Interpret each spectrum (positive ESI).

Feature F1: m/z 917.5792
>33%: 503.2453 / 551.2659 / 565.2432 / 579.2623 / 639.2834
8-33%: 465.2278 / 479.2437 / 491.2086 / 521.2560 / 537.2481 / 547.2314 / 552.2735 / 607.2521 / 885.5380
Ion formula probably C56H77N4O7+. Retention 875 s.
Ranked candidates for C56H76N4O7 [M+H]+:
  C=Cc1c(C)c2cc3nc(c4c5nc(cc6[nH]c(cc1[nH]2)c(C)c6CC)C(C)=C5C(=O)OC4(OC)C(=O)OC)C(CCC(=O)OCC=C(C)CCCC(C)CCCC(C)CCCC(C)C)C3C, p=27%
  C=Cc1c2[nH]c(c1C)C=C1N=C(C(=C(O)C(=O)OC)C3=NC(=CC4=NC(=C2)C(C)=C4CC)C(C)=C3C(=O)OC)C(CCC(=O)OCC=C(C)CCCC(C)CCCC(C)CCCC(C)C)C1C, p=4%
  something else, p=69%
Peak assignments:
  639.2834: C36H39N4O7+
  579.2623: C34H35N4O5+
  552.2735: C30H38N3O7+
  551.2659: C33H35N4O4+
  547.2314: C30H33N3O7+•
  537.2481: C29H35N3O7+•
  479.2437: C29H35O6+
  465.2278: C28H33O6+

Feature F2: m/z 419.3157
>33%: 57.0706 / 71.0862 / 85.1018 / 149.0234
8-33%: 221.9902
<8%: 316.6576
Ranked ion formulas (unconfirmed): C26H43O4+ (65% of fragment height). If right, neutral C26H42O4, [M+H]+. Under C26H43O4+: peaks explained: 149.0234 C8H5O3+, 85.1018 C6H13+, 71.0862 C5H11+, 57.0706 C4H9+. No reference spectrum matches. Retention 876 s.

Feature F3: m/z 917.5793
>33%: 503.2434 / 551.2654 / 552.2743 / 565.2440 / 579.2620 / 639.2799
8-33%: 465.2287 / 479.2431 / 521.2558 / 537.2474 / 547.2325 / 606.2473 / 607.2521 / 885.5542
Ion formula probably C56H77N4O7+. Retention 880 s.
Ranked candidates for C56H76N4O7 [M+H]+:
  C=Cc1c(C)c2cc3nc(c4c5nc(cc6[nH]c(cc1[nH]2)c(C)c6CC)C(C)=C5C(=O)OC4(OC)C(=O)OC)C(CCC(=O)OCC=C(C)CCCC(C)CCCC(C)CCCC(C)C)C3C, p=27%
  C=Cc1c2[nH]c(c1C)C=C1N=C(C(=C(O)C(=O)OC)C3=NC(=CC4=NC(=C2)C(C)=C4CC)C(C)=C3C(=O)OC)C(CCC(=O)OCC=C(C)CCCC(C)CCCC(C)CCCC(C)C)C1C, p=4%
  something else, p=69%
Peak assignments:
  885.5542: C55H73N4O6+
  579.2620: C34H35N4O5+
  552.2743: C33H36N4O4+•
  551.2654: C33H35N4O4+
  547.2325: C30H33N3O7+•
  503.2434: C31H35O6+

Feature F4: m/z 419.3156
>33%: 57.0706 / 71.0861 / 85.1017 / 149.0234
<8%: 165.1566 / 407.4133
Low-mass fragments fit 149.0234 C8H5O3+, 85.1017 C6H13+, 71.0861 C5H11+. Possible markers: 149.0234 (phthalate). No formula scored well. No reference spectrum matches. Retention 882 s.

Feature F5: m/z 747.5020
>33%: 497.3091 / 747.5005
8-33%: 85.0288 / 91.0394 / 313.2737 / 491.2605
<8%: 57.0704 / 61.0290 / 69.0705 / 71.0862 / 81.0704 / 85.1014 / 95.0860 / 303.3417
Low-mass fragments fit 95.0860 C7H11+, 91.0394 C3H7O3+, 85.1014 C6H13+, 85.0288 C4H5O2+, 81.0704 C6H9+, 71.0862 C5H11+, 69.0705 C5H9+, 61.0290 C2H5O2+, 57.0704 C4H9+. No formula scored well. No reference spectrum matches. Retention 883 s.

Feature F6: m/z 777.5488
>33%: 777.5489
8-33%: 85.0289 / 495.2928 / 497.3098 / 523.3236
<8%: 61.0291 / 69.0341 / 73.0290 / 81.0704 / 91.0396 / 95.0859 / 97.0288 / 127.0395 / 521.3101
Low-mass fragments fit 127.0395 C6H7O3+, 97.0288 C5H5O2+, 95.0859 C7H11+, 91.0396 C3H7O3+, 85.0289 C4H5O2+, 81.0704 C6H9+, 73.0290 C3H5O2+, 69.0341 C4H5O+. No formula scored well. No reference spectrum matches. Retention 883 s.

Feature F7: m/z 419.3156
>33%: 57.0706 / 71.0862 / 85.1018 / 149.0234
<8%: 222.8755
Ranked ion formulas (unconfirmed): C26H43O4+ (71% of fragment height). If right, neutral C26H42O4, [M+H]+. Under C26H43O4+: main product ions: 149.0234 C8H5O3+, 85.1018 C6H13+, 71.0862 C5H11+, 57.0706 C4H9+. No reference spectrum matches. Retention 887 s.

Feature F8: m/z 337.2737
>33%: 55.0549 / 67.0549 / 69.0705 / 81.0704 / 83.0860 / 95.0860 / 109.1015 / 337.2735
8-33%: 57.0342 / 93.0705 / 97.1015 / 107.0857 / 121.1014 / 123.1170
Probably MG 18:2, C21H38O4, as [M+H-H2O]+. Retention 887 s.
Peak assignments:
  337.2735: C21H37O3+ (precursor)
  123.1170: C9H15+
  121.1014: C9H13+
  109.1015: C8H13+
  107.0857: C8H11+
  97.1015: C7H13+
  95.0860: C7H11+
  93.0705: C7H9+
  83.0860: C6H11+
  81.0704: C6H9+
  69.0705: C5H9+
  67.0549: C5H7+
  57.0342: C3H5O+
  55.0549: C4H7+

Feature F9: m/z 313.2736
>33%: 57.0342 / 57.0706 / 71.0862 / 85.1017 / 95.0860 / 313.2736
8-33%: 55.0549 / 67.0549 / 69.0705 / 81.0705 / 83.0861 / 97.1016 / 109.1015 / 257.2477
Probably MG 16:0, C19H38O4, as [M+H-H2O]+. Retention 888 s.
Peak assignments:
  313.2736: C19H37O3+ (precursor)
  257.2477: C16H33O2+
  109.1015: C8H13+
  97.1016: C7H13+
  95.0860: C7H11+
  85.1017: C6H13+
  83.0861: C6H11+
  81.0705: C6H9+
  71.0862: C5H11+
  69.0705: C5H9+
  67.0549: C5H7+
  57.0706: C4H9+
  57.0342: C3H5O+
  55.0549: C4H7+

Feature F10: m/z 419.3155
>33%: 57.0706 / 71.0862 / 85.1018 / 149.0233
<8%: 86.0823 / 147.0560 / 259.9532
Low-mass fragments fit 149.0233 C8H5O3+, 85.1018 C6H13+, 71.0862 C5H11+. Possible markers: 149.0233 (phthalate). No formula scored well. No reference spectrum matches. Retention 893 s.

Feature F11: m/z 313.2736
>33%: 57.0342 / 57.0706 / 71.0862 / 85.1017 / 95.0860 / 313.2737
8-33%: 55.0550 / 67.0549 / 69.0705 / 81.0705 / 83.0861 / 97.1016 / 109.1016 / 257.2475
Probably MG 16:0, C19H38O4, as [M+H-H2O]+. Retention 899 s.
Peak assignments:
  313.2737: C19H37O3+ (precursor)
  257.2475: C16H33O2+
  109.1016: C8H13+
  97.1016: C7H13+
  95.0860: C7H11+
  85.1017: C6H13+
  83.0861: C6H11+
  81.0705: C6H9+
  71.0862: C5H11+
  69.0705: C5H9+
  67.0549: C5H7+
  57.0706: C4H9+
  57.0342: C3H5O+
  55.0550: C4H7+

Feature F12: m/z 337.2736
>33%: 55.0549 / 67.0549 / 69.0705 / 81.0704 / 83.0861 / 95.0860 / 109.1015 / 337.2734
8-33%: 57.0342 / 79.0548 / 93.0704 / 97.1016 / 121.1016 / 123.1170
Probably MG 18:2, C21H38O4, as [M+H-H2O]+. Retention 899 s.
Peak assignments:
  337.2734: C21H37O3+ (precursor)
  123.1170: C9H15+
  121.1016: C9H13+
  109.1015: C8H13+
  97.1016: C7H13+
  95.0860: C7H11+
  93.0704: C7H9+
  83.0861: C6H11+
  81.0704: C6H9+
  79.0548: C6H7+
  69.0705: C5H9+
  67.0549: C5H7+
  57.0342: C3H5O+
  55.0549: C4H7+

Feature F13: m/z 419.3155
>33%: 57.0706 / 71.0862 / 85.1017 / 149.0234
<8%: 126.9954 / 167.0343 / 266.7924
Low-mass fragments fit 149.0234 C8H5O3+, 85.1017 C6H13+, 71.0862 C5H11+. Possible markers: 149.0234 (phthalate). No formula scored well. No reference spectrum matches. Retention 899 s.

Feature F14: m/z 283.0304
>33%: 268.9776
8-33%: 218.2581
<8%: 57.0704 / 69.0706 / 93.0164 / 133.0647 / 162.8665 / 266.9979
Likely inorganic or metal-containing ion. This scan alone may not settle the call. Retention 904 s.

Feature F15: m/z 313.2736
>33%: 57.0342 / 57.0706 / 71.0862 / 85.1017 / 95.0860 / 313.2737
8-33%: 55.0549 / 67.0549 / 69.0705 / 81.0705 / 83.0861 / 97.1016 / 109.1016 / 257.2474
Probably MG 16:0, C19H38O4, as [M+H-H2O]+. Retention 905 s.
Peak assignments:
  313.2737: C19H37O3+ (precursor)
  257.2474: C16H33O2+
  109.1016: C8H13+
  97.1016: C7H13+
  95.0860: C7H11+
  85.1017: C6H13+
  83.0861: C6H11+
  81.0705: C6H9+
  71.0862: C5H11+
  69.0705: C5H9+
  67.0549: C5H7+
  57.0706: C4H9+
  57.0342: C3H5O+
  55.0549: C4H7+

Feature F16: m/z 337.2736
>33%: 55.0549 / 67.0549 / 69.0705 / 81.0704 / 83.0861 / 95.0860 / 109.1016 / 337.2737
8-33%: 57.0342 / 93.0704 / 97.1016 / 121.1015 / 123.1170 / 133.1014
Probably MG 18:2, C21H38O4, as [M+H-H2O]+. Retention 905 s.
Peak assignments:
  337.2737: C21H37O3+ (precursor)
  133.1014: C10H13+
  123.1170: C9H15+
  121.1015: C9H13+
  109.1016: C8H13+
  97.1016: C7H13+
  95.0860: C7H11+
  93.0704: C7H9+
  83.0861: C6H11+
  81.0704: C6H9+
  69.0705: C5H9+
  67.0549: C5H7+
  57.0342: C3H5O+
  55.0549: C4H7+

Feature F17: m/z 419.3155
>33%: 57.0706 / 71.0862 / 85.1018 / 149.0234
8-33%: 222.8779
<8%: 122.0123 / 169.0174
Low-mass fragments fit 149.0234 C8H5O3+, 85.1018 C6H13+, 71.0862 C5H11+. Possible markers: 149.0234 (phthalate). No formula scored well. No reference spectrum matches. Retention 905 s.

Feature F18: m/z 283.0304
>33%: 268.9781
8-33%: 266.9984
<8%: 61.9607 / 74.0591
Likely inorganic or metal-containing ion. Retention 910 s.

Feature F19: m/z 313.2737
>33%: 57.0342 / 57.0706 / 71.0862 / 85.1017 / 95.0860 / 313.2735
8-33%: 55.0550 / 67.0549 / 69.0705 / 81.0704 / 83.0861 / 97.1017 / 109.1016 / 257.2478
Probably MG 16:0, C19H38O4, as [M+H-H2O]+. Retention 910 s.
Peak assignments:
  313.2735: C19H37O3+ (precursor)
  257.2478: C16H33O2+
  109.1016: C8H13+
  97.1017: C7H13+
  95.0860: C7H11+
  85.1017: C6H13+
  83.0861: C6H11+
  81.0704: C6H9+
  71.0862: C5H11+
  69.0705: C5H9+
  67.0549: C5H7+
  57.0706: C4H9+
  57.0342: C3H5O+
  55.0550: C4H7+

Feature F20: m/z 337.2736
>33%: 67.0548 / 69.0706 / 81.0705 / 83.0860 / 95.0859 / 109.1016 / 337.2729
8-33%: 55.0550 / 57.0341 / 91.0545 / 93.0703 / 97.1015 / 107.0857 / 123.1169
Probably MG 18:2, C21H38O4, as [M+H-H2O]+. Retention 911 s.
Peak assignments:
  337.2729: C21H37O3+ (precursor)
  123.1169: C9H15+
  109.1016: C8H13+
  107.0857: C8H11+
  97.1015: C7H13+
  95.0859: C7H11+
  93.0703: C7H9+
  91.0545: C7H7+
  83.0860: C6H11+
  81.0705: C6H9+
  69.0706: C5H9+
  67.0548: C5H7+
  57.0341: C3H5O+
  55.0550: C4H7+

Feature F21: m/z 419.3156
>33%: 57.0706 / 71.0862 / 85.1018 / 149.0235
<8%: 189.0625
Low-mass fragments fit 85.1018 C6H13+, 71.0862 C5H11+. No formula scored well. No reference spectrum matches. Retention 911 s.

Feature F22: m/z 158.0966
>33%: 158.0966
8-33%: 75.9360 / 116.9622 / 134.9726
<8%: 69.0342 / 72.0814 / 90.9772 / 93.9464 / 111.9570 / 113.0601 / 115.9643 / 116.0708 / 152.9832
No formula scored well. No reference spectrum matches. Retention 914 s.

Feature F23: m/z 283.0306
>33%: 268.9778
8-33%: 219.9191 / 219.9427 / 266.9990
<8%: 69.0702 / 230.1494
Likely inorganic or metal-containing ion. Retention 915 s.

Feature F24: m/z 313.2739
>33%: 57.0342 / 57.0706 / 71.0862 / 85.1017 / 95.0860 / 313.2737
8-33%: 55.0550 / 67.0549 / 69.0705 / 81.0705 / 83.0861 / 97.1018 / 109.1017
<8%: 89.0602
Probably MG 16:0, C19H38O4, as [M+H-H2O]+. Retention 915 s.
Peak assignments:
  313.2737: C19H37O3+ (precursor)
  109.1017: C8H13+
  97.1018: C7H13+
  95.0860: C7H11+
  85.1017: C6H13+
  83.0861: C6H11+
  81.0705: C6H9+
  71.0862: C5H11+
  69.0705: C5H9+
  67.0549: C5H7+
  57.0706: C4H9+
  57.0342: C3H5O+
  55.0550: C4H7+

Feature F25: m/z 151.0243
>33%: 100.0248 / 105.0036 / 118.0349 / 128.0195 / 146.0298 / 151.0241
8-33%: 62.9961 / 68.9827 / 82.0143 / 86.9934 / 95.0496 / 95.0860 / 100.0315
No formula scored well. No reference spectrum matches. Retention 916 s.

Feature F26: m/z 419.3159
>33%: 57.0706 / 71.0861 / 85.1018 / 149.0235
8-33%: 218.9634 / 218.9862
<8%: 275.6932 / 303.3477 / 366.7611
Ranked ion formulas (unconfirmed): C26H43O4+ (55% of fragment height). If right, neutral C26H42O4, [M+H]+. Under C26H43O4+: main product ions: 149.0235 C8H5O3+, 85.1018 C6H13+, 71.0861 C5H11+, 57.0706 C4H9+. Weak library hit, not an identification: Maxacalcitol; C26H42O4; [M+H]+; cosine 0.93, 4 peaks. Retention 916 s.

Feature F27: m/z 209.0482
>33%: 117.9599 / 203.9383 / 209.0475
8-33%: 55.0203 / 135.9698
Likely inorganic or metal-containing ion. This scan alone may not settle the call. Retention 917 s.

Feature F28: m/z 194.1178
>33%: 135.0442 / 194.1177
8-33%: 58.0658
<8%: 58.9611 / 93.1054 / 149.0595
Ion C11H16NO2+, likely [M+H]+ of C11H15NO2; structure open. Retention 919 s.
Peak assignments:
  194.1177: C11H16NO2+ (precursor)
  149.0595: C9H9O2+
  135.0442: C8H7O2+
  58.0658: C3H8N+

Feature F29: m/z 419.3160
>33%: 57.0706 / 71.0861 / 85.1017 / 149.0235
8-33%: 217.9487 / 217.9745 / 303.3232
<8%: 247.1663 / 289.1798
Low-mass fragments fit 85.1017 C6H13+, 71.0861 C5H11+. No formula scored well. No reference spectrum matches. Retention 922 s.

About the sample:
Organism or sample type: Tolypothrix tenuis SAG 94.79
Instrument: Q Exactive HF
Preparation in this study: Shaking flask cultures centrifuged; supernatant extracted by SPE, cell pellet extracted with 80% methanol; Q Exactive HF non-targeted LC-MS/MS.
This injection: extract: 80% methanol; material: cell pellet; setting: shaking flask culture
Title: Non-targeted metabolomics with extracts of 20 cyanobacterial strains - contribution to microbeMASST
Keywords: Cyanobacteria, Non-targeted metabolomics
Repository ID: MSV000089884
